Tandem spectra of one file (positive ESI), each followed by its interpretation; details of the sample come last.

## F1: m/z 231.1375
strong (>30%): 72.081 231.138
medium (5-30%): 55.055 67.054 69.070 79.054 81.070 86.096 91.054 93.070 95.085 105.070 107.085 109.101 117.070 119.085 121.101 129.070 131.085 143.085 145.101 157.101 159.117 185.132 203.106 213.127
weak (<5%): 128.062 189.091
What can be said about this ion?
Losses from the precursor: H2O to 213.127, CH2O2 to 185.132. Fragments with one fitting formula: 159.117 C12H15+, 157.101 C12H13+, 145.101 C11H13+, 143.085 C11H11+, 131.085 C10H11+, 129.070 C10H9+, 121.101 C9H13+, 119.085 C9H11+, 117.070 C9H9+, 109.101 C8H13+, 107.085 C8H11+, 105.070 C8H9+, 95.085 C7H11+, 93.070 C7H9+, 91.054 C7H7+, 86.096 C5H12N+, 81.070 C6H9+, 79.054 C6H7+, 72.081 C4H10N+, 69.070 C5H9+, 67.054 C5H7+, 55.055 C4H7+. Often a marker: 91.054 (benzyl or tropylium), 86.096 (leucine or isoleucine immonium); isomers are possible. No formula scored well. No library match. Retention 165 s.

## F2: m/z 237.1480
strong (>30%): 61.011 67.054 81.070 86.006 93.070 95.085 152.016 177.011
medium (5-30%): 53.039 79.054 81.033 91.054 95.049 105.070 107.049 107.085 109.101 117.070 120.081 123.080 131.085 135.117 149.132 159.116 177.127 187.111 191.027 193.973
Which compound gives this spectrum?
Losses from the precursor: C2H4O2 to 177.127. Fragments with one fitting formula: 159.116 C12H15+, 149.132 C11H17+, 135.117 C10H15+, 131.085 C10H11+, 123.080 C8H11O+, 117.070 C9H9+, 109.101 C8H13+, 107.085 C8H11+, 107.049 C7H7O+, 105.070 C8H9+, 95.085 C7H11+, 95.049 C6H7O+, 93.070 C7H9+, 91.054 C7H7+, 81.070 C6H9+, 81.033 C5H5O+, 79.054 C6H7+, 67.054 C5H7+, 53.039 C4H5+. No formula scored well. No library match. Retention 174 s.

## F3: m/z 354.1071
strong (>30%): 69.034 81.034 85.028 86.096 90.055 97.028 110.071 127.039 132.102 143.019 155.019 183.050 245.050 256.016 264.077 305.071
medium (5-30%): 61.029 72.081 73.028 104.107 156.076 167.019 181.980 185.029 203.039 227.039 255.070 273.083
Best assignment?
Fragments with one fitting formula: 156.076 C6H10N3O2+, 132.102 C6H14NO2+, 127.039 C6H7O3+, 110.071 C5H8N3+, 104.107 C5H14NO+, 97.028 C5H5O2+, 90.055 C3H8NO2+, 86.096 C5H12N+, 85.028 C4H5O2+, 81.034 C5H5O+, 73.028 C3H5O2+, 72.081 C4H10N+, 69.034 C4H5O+, 61.029 C2H5O2+. Often a marker: 110.071 (histidine immonium), 104.107 (choline), 86.096 (leucine or isoleucine immonium); isomers are possible. Tentative formulas, best first: C10H20N5O7S+ (79% of fragment height). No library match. Retention 24 s.

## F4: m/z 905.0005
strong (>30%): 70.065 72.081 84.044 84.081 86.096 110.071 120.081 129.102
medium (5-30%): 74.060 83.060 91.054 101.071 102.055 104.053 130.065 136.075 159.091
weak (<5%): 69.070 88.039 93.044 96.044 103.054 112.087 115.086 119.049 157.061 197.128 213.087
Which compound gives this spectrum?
Fragments with one fitting formula: 159.091 C10H11N2+, 136.075 C8H10NO+, 130.065 C9H8N+, 129.102 C6H13N2O+, 120.081 C8H10N+, 110.071 C5H8N3+, 102.055 C4H8NO2+, 101.071 C4H9N2O+, 91.054 C7H7+, 86.096 C5H12N+, 84.081 C5H10N+, 84.044 C4H6NO+, 83.060 C4H7N2+, 74.060 C3H8NO+, 72.081 C4H10N+, 70.065 C4H8N+. Often a marker: 136.075 (tyrosine immonium), 120.081 (phenylalanine immonium), 110.071 (histidine immonium); isomers are possible. No formula scored well. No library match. Retention 356 s.

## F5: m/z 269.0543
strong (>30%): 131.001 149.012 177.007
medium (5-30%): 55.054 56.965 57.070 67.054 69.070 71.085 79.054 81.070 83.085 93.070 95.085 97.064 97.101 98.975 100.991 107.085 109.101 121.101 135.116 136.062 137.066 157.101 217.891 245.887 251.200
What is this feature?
Likely metal adduct ion. (p = 0.50). Retention 431 s.

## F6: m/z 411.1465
strong (>30%): 143.019 [C2H7O7+] 217.068 [C7H14NaO6+] 245.050 [C6H13O10+] 291.056 [C7H15O12+]
medium (5-30%): 101.008 119.019 127.024 [C2H7O6+] 129.003 [CH5O7+] 145.034 147.014 155.019 [C3H7O7+] 161.029 167.019 [C4H7O7+] 169.034 [C4H9O7+] 173.029 [C3H9O8+] 185.029 [C4H9O8+] 189.024 [C3H9O9+] 227.040 [C6H11O9+] 231.034 [C5H11O10+] 249.045 [C5H13O11+] 305.071 [C8H17O12+] 351.077
weak (<5%): 104.107 157.034 [C3H9O7+] 171.013 187.045 [C4H11O8+] 203.040 280.091
What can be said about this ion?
Tentatively Methyl beta-galactoside, COC1OC(CO)C(O)C(O)C1O or a related isomer (C7H14O6, [2M+Na]+). This ion alone may not settle the call. (p = 0.56). Retention 19 s.

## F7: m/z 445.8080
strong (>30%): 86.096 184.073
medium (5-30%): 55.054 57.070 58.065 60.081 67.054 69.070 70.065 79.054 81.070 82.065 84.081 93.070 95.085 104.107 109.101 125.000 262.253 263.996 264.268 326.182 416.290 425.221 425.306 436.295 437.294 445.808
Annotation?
Fragments with one fitting formula: 109.101 C8H13+, 104.107 C5H14NO+, 95.085 C7H11+, 93.070 C7H9+, 86.096 C5H12N+, 84.081 C5H10N+, 82.065 C5H8N+, 81.070 C6H9+, 79.054 C6H7+, 70.065 C4H8N+, 69.070 C5H9+, 67.054 C5H7+, 60.081 C3H10N+, 58.065 C3H8N+, 57.070 C4H9+, 55.054 C4H7+. Often a marker: 104.107 (choline); isomers are possible. No formula scored well. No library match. Retention 345 s.

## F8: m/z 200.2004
strong (>30%): 200.201 [C12H26NO+ (precursor)]
medium (5-30%): 57.070 [C4H9+] 74.060 [C3H8NO+] 84.044 88.076 [C4H10NO+] 102.091 [C5H12NO+ (loss of C7H14)] 154.159 [C10H20N+ (loss of C2H6O)]
weak (<5%): 55.054 [C4H7+] 67.054 [C5H7+] 69.070 [C5H9+] 70.065 [C4H8N+] 71.085 [C5H11+] 72.081 [C4H10N+] 81.070 [C6H9+] 84.081 [C5H10N+] 86.096 [C5H12N+] 95.085 [C7H11+] 98.096 [C6H12N+] 116.107 [C6H14NO+ (loss of C6H12)] 117.959 126.091 128.951 136.076 154.086 154.122 155.081 182.081 182.116
Best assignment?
Tentatively Dodecanamide, CCCCCCCCCCCC(N)=O or a related isomer (C12H25NO, [M+H]+). (p = 0.69). Retention 180 s.
Candidates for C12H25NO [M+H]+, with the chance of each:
Dodecanamide, CCCCCCCCCCCC(N)=O (0.69)
something else (0.31)

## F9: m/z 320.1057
strong (>30%): 86.006 [C3H4NS+] 122.027 [C3H8NO2S+] 130.065 [C9H8N+] 132.081 [C9H10N+] 143.027 [C5H7N2OS+] 174.037 [C10H8NS+] 189.033 302.141
medium (5-30%): 67.054 [C5H7+] 70.065 [C4H8N+] 76.021 [C2H6NS+] 79.054 [C6H7+] 81.070 [C6H9+] 86.096 [C5H12N+] 93.070 [C7H9+] 95.086 [C7H11+] 100.021 [C4H6NS+] 107.086 [C8H11+] 116.016 [C4H6NOS+] 120.081 [C8H10N+] 121.101 [C9H13+] 158.084 [C10H10N2+•] 181.122 203.048 [C7H11N2O3S+] 224.110 [C12H18NOS+ (loss of C3N2O2)] 242.121 256.137 320.105 [C15H18N3O3S+ (precursor)]
Best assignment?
Likely formula C15H17N3O3S ([M+H]+, ion C15H18N3O3S+). A better scan would help confirm this. (p = 0.71). Retention 151 s.
Candidates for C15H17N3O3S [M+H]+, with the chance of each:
O=C(O)CNC(=O)C1CSC(Cc2c[nH]c3ccccc23)N1 (in silico) (0.16)
something else (0.84)

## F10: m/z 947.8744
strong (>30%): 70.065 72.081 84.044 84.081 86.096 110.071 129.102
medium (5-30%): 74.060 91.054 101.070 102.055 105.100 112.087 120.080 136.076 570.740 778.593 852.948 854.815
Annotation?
Fragments with one fitting formula: 136.076 C8H10NO+, 129.102 C6H13N2O+, 120.080 C8H10N+, 110.071 C5H8N3+, 102.055 C4H8NO2+, 101.070 C4H9N2O+, 91.054 C7H7+, 86.096 C5H12N+, 84.081 C5H10N+, 84.044 C4H6NO+, 74.060 C3H8NO+, 72.081 C4H10N+, 70.065 C4H8N+. Often a marker: 110.071 (histidine immonium), 86.096 (leucine or isoleucine immonium), 84.081 (lysine or pipecolate immonium); isomers are possible. No formula scored well. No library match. Retention 365 s.

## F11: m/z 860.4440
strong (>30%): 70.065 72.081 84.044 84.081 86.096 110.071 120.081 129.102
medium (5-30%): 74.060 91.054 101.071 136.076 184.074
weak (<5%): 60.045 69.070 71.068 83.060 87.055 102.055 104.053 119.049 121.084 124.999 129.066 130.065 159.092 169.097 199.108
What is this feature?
Fragments with one fitting formula: 136.076 C8H10NO+, 129.102 C6H13N2O+, 120.081 C8H10N+, 110.071 C5H8N3+, 101.071 C4H9N2O+, 91.054 C7H7+, 86.096 C5H12N+, 84.081 C5H10N+, 84.044 C4H6NO+, 74.060 C3H8NO+, 72.081 C4H10N+, 70.065 C4H8N+. Often a marker: 136.076 (tyrosine immonium), 120.081 (phenylalanine immonium), 110.071 (histidine immonium); isomers are possible. No formula scored well. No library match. Retention 351 s.

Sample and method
Source: Mus musculus
Mass spectrometer: Q Exactive
This injection: material: stomach tissue; time: 89 days; method: C8 reverse phase, positive ESI, Q Exactive Plus, ddMS2; health: Chagas disease (infected); stomach position: right
Data set: Mice GIMap Stomach Positive
